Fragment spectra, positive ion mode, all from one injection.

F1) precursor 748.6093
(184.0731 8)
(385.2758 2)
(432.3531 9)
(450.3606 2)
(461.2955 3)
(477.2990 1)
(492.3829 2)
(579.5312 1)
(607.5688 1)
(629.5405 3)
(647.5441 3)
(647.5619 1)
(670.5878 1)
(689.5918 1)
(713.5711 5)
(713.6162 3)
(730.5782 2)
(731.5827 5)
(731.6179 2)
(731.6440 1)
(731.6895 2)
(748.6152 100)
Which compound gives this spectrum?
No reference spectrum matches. No confident formula. Mass differences fit NH3 to 731.5827, H2O + NH3 to 713.5711. Retention 9.0 min.

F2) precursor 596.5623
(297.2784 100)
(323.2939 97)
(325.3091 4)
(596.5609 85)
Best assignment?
Ion C37H74NO4+, likely [M+NH4]+ of C37H70O4; structure open. Class: Fatty Acyls. Estimated probability 0.99. Retention 9.0 min.
Possible structures for C37H70O4 [M+NH4]+ (probability): 1-hexadecanoyloxypropan-2-yl (Z)-octadec-9-enoate, CCCCCCCCC=CCCCCCCCC(=O)OC(C)COC(=O)CCCCCCCCCCCCCCC: 0.16 | [(2S)-2-hexadecanoyloxypropyl] (E)-octadec-9-enoate, CCCCCCCCC=CCCCCCCCC(=O)OCC(C)OC(=O)CCCCCCCCCCCCCCC: 0.04 | none of these: 0.80
Fragment ions: 596.5609: C37H74NO4+ (precursor) | 323.2939: C21H39O2+ | 297.2784: C19H37O2+

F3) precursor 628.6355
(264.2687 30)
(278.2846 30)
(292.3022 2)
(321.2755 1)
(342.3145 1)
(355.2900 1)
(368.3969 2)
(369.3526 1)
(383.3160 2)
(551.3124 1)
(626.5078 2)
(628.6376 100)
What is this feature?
Ion C43H82NO+, likely [M+H-2H2O]+ of C43H85NO3; structure open. Estimated probability 0.73. Retention 9.1 min.
Fragment ions: 628.6376: C43H82NO+ (precursor) | 292.3022: C20H38N+ | 278.2846: C19H36N+ | 264.2687: C18H34N+

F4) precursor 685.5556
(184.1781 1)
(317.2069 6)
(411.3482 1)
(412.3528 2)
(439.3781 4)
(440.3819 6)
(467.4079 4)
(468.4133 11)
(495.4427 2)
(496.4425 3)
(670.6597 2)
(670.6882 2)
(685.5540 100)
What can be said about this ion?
Ion formula probably C45H74NaO3+. This ion alone may not settle the call. Retention 9.1 min.

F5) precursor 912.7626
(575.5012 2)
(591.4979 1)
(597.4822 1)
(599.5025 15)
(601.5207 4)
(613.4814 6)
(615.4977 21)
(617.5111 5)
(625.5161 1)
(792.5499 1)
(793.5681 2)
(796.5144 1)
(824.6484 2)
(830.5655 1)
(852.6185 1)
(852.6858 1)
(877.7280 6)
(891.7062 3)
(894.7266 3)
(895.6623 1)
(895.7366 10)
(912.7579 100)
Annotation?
Ion formula probably C57H102NO7+. Retention 9.1 min.
Fragment ions: 912.7579: C57H102NO7+ (precursor) | 895.7366: C57H99O7+ | 877.7280: C57H97O6+ | 625.5161: C41H69O4+ | 617.5111: C39H69O5+ | 615.4977: C39H67O5+ | 613.4814: C39H65O5+ | 601.5207: C39H69O4+ | 599.5025: C39H67O4+ | 597.4822: C39H65O4+ | 591.4979: C37H67O5+ | 575.5012: C37H67O4+

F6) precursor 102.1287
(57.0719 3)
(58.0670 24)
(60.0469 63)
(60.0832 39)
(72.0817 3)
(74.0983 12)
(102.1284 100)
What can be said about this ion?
Ion formula probably C6H16N+. Some main peaks are unassigned, so the spectrum may be mixed. Retention 9.2 min.

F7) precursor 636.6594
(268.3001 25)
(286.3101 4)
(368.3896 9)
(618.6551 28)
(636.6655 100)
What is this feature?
Tentatively N-[(2S,3R)-3-hydroxyoctadecan-2-yl]tetracosanamide, CCCCCCCCCCCCCCCCCCCCCCCC(=O)NC(C)C(O)CCCCCCCCCCCCCCC or a related isomer (C42H85NO2, [M+H]+). Estimated probability 0.53. Retention 9.3 min.
Possible structures for C42H85NO2 [M+H]+ (probability): N-[(2S,3R)-3-hydroxyoctadecan-2-yl]tetracosanamide, CCCCCCCCCCCCCCCCCCCCCCCC(=O)NC(C)C(O)CCCCCCCCCCCCCCC: 0.53 | N-(1-hydroxyoctadecan-2-yl)tetracosanamide, CCCCCCCCCCCCCCCCCCCCCCCC(=O)NC(CO)CCCCCCCCCCCCCCCC: 0.05 | none of these: 0.42
Fragment ions: 636.6655: C42H86NO2+ (precursor) | 618.6551: C42H84NO+ | 368.3896: C24H50NO+ | 286.3101: C18H40NO+ | 268.3001: C18H38N+

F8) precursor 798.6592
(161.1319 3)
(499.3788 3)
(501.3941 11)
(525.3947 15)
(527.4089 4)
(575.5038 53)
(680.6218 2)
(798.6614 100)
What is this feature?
Ion formula probably C50H88NO6+. Retention 9.4 min.
Fragment ions: 798.6614: C50H88NO6+ (precursor) | 575.5038: C37H67O4+ | 527.4089: C34H55O4+ | 525.3947: C34H53O4+ | 501.3941: C32H53O4+ | 499.3788: C32H51O4+ | 161.1319: C12H17+

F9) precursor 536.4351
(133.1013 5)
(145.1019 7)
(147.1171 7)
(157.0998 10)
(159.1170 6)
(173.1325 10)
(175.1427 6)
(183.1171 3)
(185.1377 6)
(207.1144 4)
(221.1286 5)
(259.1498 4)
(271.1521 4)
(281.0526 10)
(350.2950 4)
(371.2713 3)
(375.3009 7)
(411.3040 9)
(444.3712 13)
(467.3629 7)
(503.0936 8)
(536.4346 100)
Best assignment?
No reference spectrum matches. No confident formula. Small ions: 173.1325 C13H17+, 159.1170 C12H15+, 147.1171 C11H15+, 145.1019 C11H13+, 133.1013 C10H13+. Retention 9.4 min.

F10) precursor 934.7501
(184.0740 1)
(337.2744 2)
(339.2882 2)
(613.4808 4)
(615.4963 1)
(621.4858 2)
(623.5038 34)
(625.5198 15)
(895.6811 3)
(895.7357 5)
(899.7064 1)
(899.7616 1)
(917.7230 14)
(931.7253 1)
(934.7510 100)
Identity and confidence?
Ion C59H100NO7+, likely [M+NH4]+ of C59H96O7; structure open. Class: Glycerolipids. Estimated probability 0.87. Retention 9.5 min.
Fragment ions: 934.7510: C59H100NO7+ (precursor) | 917.7230: C59H97O7+ | 895.7357: C57H99O7+ | 625.5198: C41H69O4+ | 623.5038: C41H67O4+ | 621.4858: C41H65O4+ | 613.4808: C39H65O5+ | 339.2882: C21H39O3+ | 337.2744: C21H37O3+

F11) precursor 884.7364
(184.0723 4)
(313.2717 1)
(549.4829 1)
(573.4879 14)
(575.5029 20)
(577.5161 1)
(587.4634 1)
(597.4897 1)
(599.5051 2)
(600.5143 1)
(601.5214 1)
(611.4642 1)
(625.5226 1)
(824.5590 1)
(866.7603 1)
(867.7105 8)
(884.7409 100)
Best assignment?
Ion formula probably C55H98NO7+. Retention 9.6 min.
Fragment ions: 884.7409: C55H98NO7+ (precursor) | 867.7105: C55H95O7+ | 625.5226: C41H69O4+ | 611.4642: C39H63O5+ | 601.5214: C39H69O4+ | 600.5143: C35H70NO6+ | 599.5051: C39H67O4+ | 577.5161: C37H69O4+ | 575.5029: C37H67O4+ | 573.4879: C37H65O4+ | 549.4829: C35H65O4+

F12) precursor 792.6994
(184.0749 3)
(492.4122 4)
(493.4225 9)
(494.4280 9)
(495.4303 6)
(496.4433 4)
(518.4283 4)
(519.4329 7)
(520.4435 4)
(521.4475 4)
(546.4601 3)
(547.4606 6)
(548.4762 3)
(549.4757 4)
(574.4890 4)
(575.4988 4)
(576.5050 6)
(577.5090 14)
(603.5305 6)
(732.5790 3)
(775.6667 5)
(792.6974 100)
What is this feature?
Ion formula probably C49H92NO6+. Class: Glycerolipids. What was isolated is the M+2 isotope of that ion. Estimated probability 0.85. Retention 9.6 min.

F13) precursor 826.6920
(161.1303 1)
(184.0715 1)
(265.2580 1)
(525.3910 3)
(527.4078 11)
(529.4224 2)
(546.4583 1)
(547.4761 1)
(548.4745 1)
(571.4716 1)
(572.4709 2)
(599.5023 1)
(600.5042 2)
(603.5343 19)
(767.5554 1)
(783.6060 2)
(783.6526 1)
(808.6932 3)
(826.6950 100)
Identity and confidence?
Ion formula probably C52H92NO6+. Retention 9.7 min.
Fragment ions: 826.6950: C52H92NO6+ (precursor) | 603.5343: C39H71O4+ | 572.4709: C36H62NO4+ | 571.4716: C37H63O4+ | 529.4224: C34H57O4+ | 527.4078: C34H55O4+ | 525.3910: C34H53O4+

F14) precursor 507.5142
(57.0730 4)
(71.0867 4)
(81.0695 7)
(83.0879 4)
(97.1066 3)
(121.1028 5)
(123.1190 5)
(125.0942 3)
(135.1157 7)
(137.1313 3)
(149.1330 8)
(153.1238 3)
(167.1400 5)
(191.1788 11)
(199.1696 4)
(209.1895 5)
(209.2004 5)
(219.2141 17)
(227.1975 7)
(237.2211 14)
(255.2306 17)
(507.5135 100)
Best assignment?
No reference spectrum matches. No confident formula. Small ions: 149.1330 C11H17+, 81.0695 C6H9+, 71.0867 C5H11+. Retention 9.7 min.

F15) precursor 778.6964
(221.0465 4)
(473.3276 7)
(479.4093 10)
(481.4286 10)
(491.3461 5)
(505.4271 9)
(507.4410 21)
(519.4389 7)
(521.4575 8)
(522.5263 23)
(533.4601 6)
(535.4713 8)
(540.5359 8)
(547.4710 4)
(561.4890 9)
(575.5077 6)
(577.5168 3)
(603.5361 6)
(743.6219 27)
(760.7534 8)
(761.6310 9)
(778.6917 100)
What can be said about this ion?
The ion is C48H92NO6+. Class: Glycerolipids. Estimated probability 1.00. Retention 9.7 min.
Fragment ions: 778.6917: C48H92NO6+ (precursor) | 603.5361: C39H71O4+ | 577.5168: C37H69O4+ | 575.5077: C37H67O4+ | 561.4890: C36H65O4+ | 547.4710: C35H63O4+ | 540.5359: C34H70NO3+ | 535.4713: C34H63O4+ | 533.4601: C34H61O4+ | 522.5263: C34H68NO2+ | 521.4575: C33H61O4+ | 519.4389: C33H59O4+ | 507.4410: C32H59O4+ | 505.4271: C32H57O4+ | 481.4286: C30H57O4+ | 479.4093: C30H55O4+

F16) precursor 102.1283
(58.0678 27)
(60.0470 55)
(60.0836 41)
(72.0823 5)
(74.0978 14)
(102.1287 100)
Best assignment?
Ion formula probably C6H16N+. Retention 9.8 min.

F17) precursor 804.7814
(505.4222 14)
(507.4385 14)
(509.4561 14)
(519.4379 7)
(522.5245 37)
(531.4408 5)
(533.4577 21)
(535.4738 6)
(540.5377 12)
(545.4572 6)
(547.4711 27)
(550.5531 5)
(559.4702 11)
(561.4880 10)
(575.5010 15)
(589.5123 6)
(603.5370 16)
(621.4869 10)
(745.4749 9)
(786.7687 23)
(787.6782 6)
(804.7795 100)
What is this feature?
Ion formula probably C52H102NO4+. Retention 9.8 min.

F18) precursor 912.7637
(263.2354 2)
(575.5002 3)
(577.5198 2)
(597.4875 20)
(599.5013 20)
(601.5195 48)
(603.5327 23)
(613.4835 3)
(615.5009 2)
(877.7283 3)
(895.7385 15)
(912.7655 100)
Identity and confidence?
Ion formula probably C57H102NO7+. Retention 9.8 min.
Fragment ions: 912.7655: C57H102NO7+ (precursor) | 895.7385: C57H99O7+ | 877.7283: C57H97O6+ | 613.4835: C39H65O5+ | 603.5327: C39H71O4+ | 601.5195: C39H69O4+ | 599.5013: C39H67O4+ | 597.4875: C39H65O4+ | 577.5198: C37H69O4+ | 575.5002: C37H67O4+

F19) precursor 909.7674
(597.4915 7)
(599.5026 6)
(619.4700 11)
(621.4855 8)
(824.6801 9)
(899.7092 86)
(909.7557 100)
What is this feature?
Ion formula probably C57H101N2O6+. This ion alone may not settle the call. Retention 9.9 min.

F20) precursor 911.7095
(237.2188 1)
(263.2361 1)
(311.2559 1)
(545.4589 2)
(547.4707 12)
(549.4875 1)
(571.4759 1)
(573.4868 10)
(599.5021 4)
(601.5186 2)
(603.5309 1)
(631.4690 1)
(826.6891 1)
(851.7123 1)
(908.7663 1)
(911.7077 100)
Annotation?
Ion C58H96NaO6+, likely [M+Na]+ of C58H96O6; structure open. Estimated probability 0.73. Retention 9.9 min.
Fragment ions: 911.7077: C58H96NaO6+ (precursor) | 571.4759: C37H63O4+ | 545.4589: C35H61O4+ | 237.2188: C14H30NaO+

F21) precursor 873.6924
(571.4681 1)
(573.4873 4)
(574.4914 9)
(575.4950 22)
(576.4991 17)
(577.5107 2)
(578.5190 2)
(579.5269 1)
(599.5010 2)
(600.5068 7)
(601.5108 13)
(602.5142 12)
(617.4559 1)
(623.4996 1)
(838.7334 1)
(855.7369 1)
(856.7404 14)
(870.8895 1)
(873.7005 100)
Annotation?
The ion is C55H94NaO6+. This ion alone may not settle the call. Retention 10.0 min.

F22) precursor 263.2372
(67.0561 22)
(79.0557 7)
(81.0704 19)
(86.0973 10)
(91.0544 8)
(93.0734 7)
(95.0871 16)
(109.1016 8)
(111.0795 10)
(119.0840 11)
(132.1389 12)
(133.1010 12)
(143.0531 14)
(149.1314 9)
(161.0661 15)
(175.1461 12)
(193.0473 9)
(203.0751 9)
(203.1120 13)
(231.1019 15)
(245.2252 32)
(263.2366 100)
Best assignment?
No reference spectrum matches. No confident formula. Mass differences fit H2O to 245.2252. Small ions: 133.1010 C10H13+, 109.1016 C8H13+, 91.0544 C7H7+, 81.0704 C6H9+. Often a marker: 91.0544 (benzyl or tropylium); isomers are possible. Retention 10.0 min.

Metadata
Source: Homo sapiens
Preparation in this study: Serum lipid extraction.
Study design: Serum lipidomics of patients with secondary progressive multiple sclerosis (SPMS) compared with benign multiple sclerosis (BMS). The aim is to find lipid biomarkers that distinguish SPMS from BMS. Pooled plasma, lipid standards and experiment pool runs serve as controls.
This injection: method: LC-QTOF positive mode; material: serum; clinical group: secondary progressive multiple sclerosis
Study: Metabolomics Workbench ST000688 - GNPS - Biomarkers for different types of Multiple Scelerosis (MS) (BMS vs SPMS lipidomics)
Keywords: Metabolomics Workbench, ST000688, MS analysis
